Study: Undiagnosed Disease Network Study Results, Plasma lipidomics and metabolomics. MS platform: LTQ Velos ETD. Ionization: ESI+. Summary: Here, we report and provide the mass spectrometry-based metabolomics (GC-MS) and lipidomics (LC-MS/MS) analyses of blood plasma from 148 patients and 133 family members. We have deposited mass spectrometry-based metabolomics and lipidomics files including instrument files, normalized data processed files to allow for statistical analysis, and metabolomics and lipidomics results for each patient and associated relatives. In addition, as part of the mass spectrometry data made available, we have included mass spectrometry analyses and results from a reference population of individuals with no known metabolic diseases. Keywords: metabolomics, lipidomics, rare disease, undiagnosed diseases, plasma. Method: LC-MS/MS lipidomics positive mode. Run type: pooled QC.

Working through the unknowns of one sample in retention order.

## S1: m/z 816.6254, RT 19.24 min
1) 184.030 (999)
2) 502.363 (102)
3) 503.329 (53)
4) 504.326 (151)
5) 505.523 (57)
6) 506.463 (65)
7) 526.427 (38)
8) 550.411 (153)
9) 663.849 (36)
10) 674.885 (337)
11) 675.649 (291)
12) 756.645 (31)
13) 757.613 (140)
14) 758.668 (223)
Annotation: Best ion formula, uncertain: C44H87N3O8P+. This ion alone may not settle the call.

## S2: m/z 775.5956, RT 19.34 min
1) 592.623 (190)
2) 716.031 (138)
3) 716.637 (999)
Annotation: Best ion formula, uncertain: C42H84N2O8P+. This scan alone may not settle the call. Some main peaks are unassigned, so the spectrum may be mixed.

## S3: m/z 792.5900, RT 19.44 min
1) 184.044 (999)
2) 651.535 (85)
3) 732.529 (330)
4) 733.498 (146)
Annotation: Best ion formula, uncertain: C46H83NO7P+. (p = 0.82)

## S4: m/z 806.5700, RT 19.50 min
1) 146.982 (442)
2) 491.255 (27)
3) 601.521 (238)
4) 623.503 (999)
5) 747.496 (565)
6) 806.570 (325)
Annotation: Probably PC 36:3, C44H82NO8P, as [M+Na]+. (p = 0.83)

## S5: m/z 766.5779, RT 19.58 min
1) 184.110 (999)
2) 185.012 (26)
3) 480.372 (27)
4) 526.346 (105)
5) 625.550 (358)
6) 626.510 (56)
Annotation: Best ion formula, uncertain: C44H81NO7P+. This scan alone may not settle the call. (p = 0.68)

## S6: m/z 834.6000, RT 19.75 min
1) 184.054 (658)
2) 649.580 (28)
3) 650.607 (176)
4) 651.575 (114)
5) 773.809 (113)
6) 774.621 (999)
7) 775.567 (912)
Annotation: Likely formula C48H84NO8P ([M+H]+, ion C48H85NO8P+). This scan alone may not settle the call. (p = 0.79)

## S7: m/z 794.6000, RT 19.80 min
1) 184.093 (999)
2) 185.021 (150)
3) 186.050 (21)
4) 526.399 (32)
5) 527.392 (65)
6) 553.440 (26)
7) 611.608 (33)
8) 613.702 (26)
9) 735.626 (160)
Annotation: Best ion formula, uncertain: C46H83NO7P+. What was isolated is the M+2 isotope of that ion.

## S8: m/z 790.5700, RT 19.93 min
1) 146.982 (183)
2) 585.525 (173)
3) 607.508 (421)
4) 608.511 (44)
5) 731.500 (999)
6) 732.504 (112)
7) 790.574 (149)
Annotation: Assigned ions: 731.500 C41H73NaO7P+, 146.982 C2H5NaO4P+. Likely formula C44H82NO7P ([M+Na]+, ion C44H82NNaO7P+). Likely class: Glycerophospholipids. (p = 0.77)

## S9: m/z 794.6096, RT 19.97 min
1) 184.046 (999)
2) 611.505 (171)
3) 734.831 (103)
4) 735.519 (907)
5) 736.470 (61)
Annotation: The ion is C46H85NO7P+. This scan alone may not settle the call.

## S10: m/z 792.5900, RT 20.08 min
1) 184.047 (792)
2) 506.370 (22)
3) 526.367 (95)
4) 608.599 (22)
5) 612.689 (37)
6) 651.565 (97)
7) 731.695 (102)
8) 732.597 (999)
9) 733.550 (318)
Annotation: Best ion formula, uncertain: C46H83NO7P+.

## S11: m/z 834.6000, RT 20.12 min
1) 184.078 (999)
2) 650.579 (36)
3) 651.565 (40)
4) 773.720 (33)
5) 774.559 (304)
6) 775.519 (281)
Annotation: Best ion formula, uncertain: C48H85NO8P+.

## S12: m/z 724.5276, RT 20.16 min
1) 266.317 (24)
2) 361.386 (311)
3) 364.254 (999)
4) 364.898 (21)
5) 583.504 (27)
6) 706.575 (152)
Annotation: Best ion formula, uncertain: C41H75NO7P+. Likely class: Glycerophospholipids. (p = 0.81)

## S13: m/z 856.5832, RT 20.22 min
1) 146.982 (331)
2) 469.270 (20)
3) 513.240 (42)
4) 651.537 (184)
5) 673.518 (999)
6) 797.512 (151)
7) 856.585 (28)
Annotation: A weak lead: PC 40:6, C48H84NO8P, [M+Na]+. (p = 0.61)

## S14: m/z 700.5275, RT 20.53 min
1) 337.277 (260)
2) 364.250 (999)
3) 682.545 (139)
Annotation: Best ion formula, uncertain: C39H75NO7P+. (p = 0.61)

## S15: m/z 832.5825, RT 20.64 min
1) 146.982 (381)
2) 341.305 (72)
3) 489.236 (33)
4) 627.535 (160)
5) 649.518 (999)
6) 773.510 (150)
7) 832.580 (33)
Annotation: Assigned ions: 773.510 C43H75NaO8P+, 341.305 C21H41O3+, 146.982 C2H5NaO4P+. A weak lead: PC 38:4, C46H84NO8P, [M+Na]+. (p = 0.50)

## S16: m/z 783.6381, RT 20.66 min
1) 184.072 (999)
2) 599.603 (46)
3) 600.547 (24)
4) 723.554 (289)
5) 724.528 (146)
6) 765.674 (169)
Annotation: Best ion formula, uncertain: C45H88N2O6P+. This scan alone may not settle the call.

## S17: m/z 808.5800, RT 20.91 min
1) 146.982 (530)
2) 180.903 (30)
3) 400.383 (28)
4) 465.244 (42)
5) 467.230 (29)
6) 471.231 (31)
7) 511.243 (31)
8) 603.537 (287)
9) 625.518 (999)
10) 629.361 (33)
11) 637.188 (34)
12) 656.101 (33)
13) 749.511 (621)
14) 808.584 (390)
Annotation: Fragments: 749.511 C41H75NaO8P+, 146.982 C2H5NaO4P+. Best ion formula, uncertain: C44H84NNaO8P+. Likely class: Glycerophospholipids. (p = 0.64)

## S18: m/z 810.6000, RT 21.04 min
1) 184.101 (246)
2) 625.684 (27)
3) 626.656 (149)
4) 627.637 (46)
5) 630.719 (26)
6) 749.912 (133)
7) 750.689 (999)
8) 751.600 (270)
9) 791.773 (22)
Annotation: Best ion formula, uncertain: C46H85NO8P+. This scan alone may not settle the call. Some main peaks are unassigned, so the spectrum may be mixed.

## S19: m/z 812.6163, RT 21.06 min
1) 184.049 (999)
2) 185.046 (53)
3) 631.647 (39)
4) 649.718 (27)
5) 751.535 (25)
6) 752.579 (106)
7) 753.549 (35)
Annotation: The ion is C46H87NO8P+. Likely class: Glycerophospholipids. This scan alone may not settle the call. (p = 0.98)

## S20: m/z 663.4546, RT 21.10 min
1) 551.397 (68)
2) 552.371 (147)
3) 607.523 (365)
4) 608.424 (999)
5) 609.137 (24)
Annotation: The ion is C42H64O4P+. This scan alone may not settle the call.

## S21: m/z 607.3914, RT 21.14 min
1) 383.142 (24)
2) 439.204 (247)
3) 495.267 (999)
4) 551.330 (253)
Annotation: Likely formula C38H55O4P ([M+H]+, ion C38H56O4P+). Likely class: Organic phosphoric acids and derivatives. (p = 0.88).
Ranked candidates for C38H55O4P [M+H]+: CC(C)(C)c1ccc(OP(=O)(Oc2ccc(C(C)(C)C)cc2C(C)(C)C)Oc2ccc(C(C)(C)C)cc2C(C)(C)C)cc1 (in silico) 0.16; (2-tert-butylphenyl) bis(2,4-ditert-butylphenyl) phosphate, CC(C)(C)c1ccc(OP(=O)(Oc2ccccc2C(C)(C)C)Oc2ccc(C(C)(C)C)cc2C(C)(C)C)c(C(C)(C)C)c1 0.04; none of these 0.80

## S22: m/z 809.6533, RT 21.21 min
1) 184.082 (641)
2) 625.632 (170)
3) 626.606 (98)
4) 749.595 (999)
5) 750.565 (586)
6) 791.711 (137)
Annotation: Best ion formula, uncertain: C47H90N2O6P+. This scan alone may not settle the call.

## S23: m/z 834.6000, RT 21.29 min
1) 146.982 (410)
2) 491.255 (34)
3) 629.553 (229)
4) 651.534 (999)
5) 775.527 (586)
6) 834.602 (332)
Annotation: Best ion formula, uncertain: C46H86NNaO8P+. Likely class: Glycerophospholipids. (p = 0.59)

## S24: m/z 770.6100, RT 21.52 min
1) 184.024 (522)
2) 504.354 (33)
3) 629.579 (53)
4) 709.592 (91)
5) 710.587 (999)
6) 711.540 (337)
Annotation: Best ion formula, uncertain: C44H85NO7P+. This scan alone may not settle the call. (p = 0.70)

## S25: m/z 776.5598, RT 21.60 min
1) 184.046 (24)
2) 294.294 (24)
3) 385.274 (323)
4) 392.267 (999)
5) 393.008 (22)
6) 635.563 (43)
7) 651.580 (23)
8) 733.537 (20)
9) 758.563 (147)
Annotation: Best ion formula, uncertain: C45H79NO7P+.

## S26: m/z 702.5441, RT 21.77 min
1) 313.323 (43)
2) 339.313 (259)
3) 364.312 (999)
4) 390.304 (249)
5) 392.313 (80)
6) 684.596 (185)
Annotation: Best ion formula, uncertain: C39H77NO7P+. This scan alone may not settle the call. (p = 0.70)

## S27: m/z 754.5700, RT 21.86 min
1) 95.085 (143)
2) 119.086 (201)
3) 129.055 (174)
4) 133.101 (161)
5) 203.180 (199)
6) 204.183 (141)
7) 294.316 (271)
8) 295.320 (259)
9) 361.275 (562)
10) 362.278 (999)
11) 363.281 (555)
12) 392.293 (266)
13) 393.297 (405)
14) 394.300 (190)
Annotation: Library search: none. No formula scored well. By mass alone: 133.101 C10H13+, 129.055 C6H9O3+, 119.086 C9H11+, 95.085 C7H11+.

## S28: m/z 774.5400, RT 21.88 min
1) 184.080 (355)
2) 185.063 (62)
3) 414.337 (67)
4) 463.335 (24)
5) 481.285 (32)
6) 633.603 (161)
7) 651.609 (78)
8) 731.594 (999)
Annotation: Best ion formula, uncertain: C43H78NNaO7P+. This scan alone may not settle the call. Some main peaks are unassigned, so the spectrum may be mixed.

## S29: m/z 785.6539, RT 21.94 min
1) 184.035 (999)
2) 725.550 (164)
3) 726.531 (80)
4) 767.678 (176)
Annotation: Best ion formula, uncertain: C45H90N2O6P+. This scan alone may not settle the call.
